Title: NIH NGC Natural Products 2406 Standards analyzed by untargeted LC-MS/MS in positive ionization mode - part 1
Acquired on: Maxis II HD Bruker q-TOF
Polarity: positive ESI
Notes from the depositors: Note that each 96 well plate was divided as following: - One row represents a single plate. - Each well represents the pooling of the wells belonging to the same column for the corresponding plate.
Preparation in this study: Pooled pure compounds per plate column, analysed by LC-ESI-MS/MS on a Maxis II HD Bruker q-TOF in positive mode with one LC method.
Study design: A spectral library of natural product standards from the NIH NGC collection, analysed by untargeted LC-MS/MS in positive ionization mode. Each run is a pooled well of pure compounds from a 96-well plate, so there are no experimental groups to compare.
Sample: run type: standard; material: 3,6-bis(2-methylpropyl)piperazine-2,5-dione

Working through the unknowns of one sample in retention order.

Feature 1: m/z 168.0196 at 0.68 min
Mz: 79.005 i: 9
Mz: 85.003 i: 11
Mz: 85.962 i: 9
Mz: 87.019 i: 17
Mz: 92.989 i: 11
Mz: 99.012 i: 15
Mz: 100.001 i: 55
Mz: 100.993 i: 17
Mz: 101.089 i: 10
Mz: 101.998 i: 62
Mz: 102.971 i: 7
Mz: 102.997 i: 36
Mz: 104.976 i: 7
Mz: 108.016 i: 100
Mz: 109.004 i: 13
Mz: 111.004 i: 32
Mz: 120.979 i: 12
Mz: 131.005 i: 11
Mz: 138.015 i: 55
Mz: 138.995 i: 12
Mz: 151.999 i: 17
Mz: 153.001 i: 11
Likely magnesium adduct ion: MgC5H8N2OS+.

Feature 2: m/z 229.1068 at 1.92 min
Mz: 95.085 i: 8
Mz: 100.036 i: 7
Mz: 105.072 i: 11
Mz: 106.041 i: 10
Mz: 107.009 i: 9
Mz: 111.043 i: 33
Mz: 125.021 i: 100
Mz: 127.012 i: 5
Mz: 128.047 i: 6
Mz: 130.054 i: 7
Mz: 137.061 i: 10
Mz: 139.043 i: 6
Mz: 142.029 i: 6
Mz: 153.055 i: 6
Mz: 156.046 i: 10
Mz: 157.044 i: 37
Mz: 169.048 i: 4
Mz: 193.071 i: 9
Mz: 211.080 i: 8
[M+H]+ of C11H16O5; best candidate, uncertain: LL-P880gamma, CCCC(O)C(O)c1cc(OC)cc(=O)o1.
Structure candidates for C11H16O5 [M+H]+, most likely first: LL-P880gamma, CCCC(O)C(O)c1cc(OC)cc(=O)o1, p=61%; Xylapyrone D, COc1cc(C(O)CCCCO)oc(=O)c1, p=3%; none of these, p=36%
Peak formulas, by exact mass: 95.085: C7H11+; 105.072: C8H9+; 111.043: C6H7O2+; 125.021: C6H5O3+; 137.061: C8H9O2+ loss of C3H8O3; 153.055: C8H9O3+ loss of C3H8O2; 169.048: C8H9O4+ loss of C3H8O

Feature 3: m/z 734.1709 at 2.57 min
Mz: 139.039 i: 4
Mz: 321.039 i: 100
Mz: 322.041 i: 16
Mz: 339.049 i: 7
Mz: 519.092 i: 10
Likely Schizotenuin A, O=C(C=Cc1cc(O)c2oc(-c3ccc(O)c(O)c3)c(C(=O)OC(Cc3ccc(O)c(O)c3)C(=O)O)c2c1)OC(Cc1ccc(O)c(O)c1)C(=O)O or a close isomer (C36H28O16, [M+NH4]+). Likely class: 2-arylbenzofuran flavonoids.
Structure candidates for C36H28O16 [M+NH4]+, most likely first: Schizotenuin A, O=C(C=Cc1cc(O)c2oc(-c3ccc(O)c(O)c3)c(C(=O)OC(Cc3ccc(O)c(O)c3)C(=O)O)c2c1)OC(Cc1ccc(O)c(O)c1)C(=O)O, p=29%; O=C(C=Cc1cc(O)c2oc(-c3ccc(O)cc3O)c(C(=O)OC(Cc3ccc(O)c(O)c3)C(=O)O)c2c1)OC(Cc1ccc(O)c(O)c1)C(=O)O, p=13%; none of these, p=58%
Peak formulas, by exact mass: 139.039: C7H7O3+; 339.049: C18H11O7+; 519.092: C27H19O11+

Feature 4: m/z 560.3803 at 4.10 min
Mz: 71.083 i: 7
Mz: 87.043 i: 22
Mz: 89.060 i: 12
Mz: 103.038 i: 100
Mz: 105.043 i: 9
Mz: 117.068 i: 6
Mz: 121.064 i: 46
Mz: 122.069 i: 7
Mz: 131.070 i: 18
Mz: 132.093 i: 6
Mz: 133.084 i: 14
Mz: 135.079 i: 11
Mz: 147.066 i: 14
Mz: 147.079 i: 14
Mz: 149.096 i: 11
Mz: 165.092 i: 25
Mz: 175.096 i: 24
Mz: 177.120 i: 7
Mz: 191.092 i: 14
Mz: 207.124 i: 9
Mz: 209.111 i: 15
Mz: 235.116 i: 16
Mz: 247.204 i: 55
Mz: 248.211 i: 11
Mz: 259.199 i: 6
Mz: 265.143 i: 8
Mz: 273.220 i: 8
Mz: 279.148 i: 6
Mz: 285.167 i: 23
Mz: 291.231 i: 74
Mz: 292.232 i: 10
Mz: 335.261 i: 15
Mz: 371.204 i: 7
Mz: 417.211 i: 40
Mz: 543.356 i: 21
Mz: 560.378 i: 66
[M+NH4]+ of C29H50O9; a weak lead is CCCCCCCCCc1ccc(OCCOCCOCCOCCOCCOCCOCC(=O)O)cc1 or something close to it.
Structure candidates for C29H50O9 [M+NH4]+, most likely first: CCCCCCCCCc1ccc(OCCOCCOCCOCCOCCOCCOCC(=O)O)cc1, p=27%; CCC(C)CCC(CC)c1ccc(OCCOCCOCCOCCOCCOCCOCC(=O)O)cc1, p=10%; CCCCCCC(C)(C)c1ccc(OCCOCCOCCOCCOCCOCCOCC(=O)O)cc1 (in silico), p=3%; none of these, p=60%
Peak formulas, by exact mass: 87.043: C4H7O2+; 89.060: C4H9O2+; 103.038: C4H7O3+; 117.068: C9H9+; 121.064: C8H9O+; 131.070: C6H11O3+; 135.079: C9H11O+; 147.066: C6H11O4+; 147.079: C10H11O+; 149.096: C10H13O+; 165.092: C10H13O2+; 175.096: C8H15O4+; 191.092: C8H15O5+; 207.124: C9H19O5+; 235.116: C10H19O6+; 247.204: C17H27O+; 265.143: C15H21O4+; 273.220: C19H29O+; 285.167: C15H25O5+; 291.231: C19H31O2+; 335.261: C21H35O3+; 371.204: C19H31O7+; 417.211: C20H33O9+; 543.356: C29H51O9+ loss of NH3; 560.378: C29H54NO9+ (precursor)

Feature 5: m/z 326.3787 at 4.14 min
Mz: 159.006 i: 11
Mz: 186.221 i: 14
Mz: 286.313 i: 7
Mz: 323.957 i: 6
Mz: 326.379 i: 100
[M]+ of C22H48N; a weak lead is Didecyl-dimethylammonium, CCCCCCCCCC[N+](C)(C)CCCCCCCCCC or something close to it.

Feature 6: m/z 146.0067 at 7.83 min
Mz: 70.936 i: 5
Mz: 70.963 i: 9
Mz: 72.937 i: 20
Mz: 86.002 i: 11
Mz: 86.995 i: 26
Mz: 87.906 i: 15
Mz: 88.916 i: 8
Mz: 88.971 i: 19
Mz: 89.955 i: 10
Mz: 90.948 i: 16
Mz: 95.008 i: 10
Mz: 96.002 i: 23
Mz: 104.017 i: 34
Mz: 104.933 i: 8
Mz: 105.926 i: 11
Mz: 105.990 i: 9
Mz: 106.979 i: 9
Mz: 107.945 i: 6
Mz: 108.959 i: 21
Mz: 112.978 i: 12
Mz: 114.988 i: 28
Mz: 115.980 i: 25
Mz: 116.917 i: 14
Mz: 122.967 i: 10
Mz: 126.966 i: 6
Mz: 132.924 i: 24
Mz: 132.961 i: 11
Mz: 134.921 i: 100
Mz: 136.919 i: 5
Likely inorganic or metal-containing ion. A better scan would help confirm this.

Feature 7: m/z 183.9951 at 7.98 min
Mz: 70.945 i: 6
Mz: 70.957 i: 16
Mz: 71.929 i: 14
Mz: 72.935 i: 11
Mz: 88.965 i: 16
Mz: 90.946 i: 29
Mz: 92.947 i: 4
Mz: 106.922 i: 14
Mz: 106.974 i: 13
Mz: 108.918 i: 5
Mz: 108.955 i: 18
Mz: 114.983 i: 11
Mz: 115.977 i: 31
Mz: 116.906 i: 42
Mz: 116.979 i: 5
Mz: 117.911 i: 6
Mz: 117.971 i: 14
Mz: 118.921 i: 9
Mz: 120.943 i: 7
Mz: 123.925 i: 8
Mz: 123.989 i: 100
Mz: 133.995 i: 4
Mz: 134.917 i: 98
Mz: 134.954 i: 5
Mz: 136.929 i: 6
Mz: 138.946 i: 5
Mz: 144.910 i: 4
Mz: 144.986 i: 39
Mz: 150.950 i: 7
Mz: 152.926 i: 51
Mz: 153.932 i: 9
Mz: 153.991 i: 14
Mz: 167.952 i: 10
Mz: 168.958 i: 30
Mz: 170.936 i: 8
Likely inorganic or metal-containing ion.
